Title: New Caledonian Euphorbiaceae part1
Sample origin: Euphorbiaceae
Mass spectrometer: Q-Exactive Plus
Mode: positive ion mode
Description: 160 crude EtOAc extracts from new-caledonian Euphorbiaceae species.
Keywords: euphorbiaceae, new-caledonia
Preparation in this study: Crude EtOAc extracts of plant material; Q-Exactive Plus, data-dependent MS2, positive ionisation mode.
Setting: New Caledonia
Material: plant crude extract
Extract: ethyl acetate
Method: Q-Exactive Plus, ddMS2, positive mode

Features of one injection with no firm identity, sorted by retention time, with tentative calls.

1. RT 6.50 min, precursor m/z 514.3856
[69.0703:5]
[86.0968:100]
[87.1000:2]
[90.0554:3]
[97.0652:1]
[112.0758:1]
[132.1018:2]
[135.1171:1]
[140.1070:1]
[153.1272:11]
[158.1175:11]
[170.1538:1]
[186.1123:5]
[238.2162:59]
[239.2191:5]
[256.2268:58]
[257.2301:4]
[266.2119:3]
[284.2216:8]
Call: Small ions: 158.1175 C8H16NO2+, 153.1272 C10H17O+, 86.0968 C5H12N+, 69.0703 C5H9+. Often a marker: 86.0968 (leucine or isoleucine immonium); isomers are possible.

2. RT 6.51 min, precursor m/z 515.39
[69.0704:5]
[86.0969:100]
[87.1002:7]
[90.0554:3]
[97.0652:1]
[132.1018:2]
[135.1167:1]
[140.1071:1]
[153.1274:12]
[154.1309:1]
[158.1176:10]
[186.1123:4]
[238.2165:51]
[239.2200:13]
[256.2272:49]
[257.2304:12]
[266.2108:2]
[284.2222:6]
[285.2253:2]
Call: Small ions: 158.1176 C8H16NO2+, 153.1274 C10H17O+, 86.0969 C5H12N+, 69.0704 C5H9+. Often a marker: 86.0969 (leucine or isoleucine immonium); isomers are possible.

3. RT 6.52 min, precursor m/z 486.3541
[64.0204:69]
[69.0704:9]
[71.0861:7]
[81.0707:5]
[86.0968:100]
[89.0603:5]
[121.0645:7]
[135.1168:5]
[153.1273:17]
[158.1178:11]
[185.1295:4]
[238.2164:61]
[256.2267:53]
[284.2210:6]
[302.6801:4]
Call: Small ions: 158.1178 C8H16NO2+, 153.1273 C10H17O+, 89.0603 C4H9O2+, 86.0968 C5H12N+, 71.0861 C5H11+, 69.0704 C5H9+. Often a marker: 86.0968 (leucine or isoleucine immonium); isomers are possible.
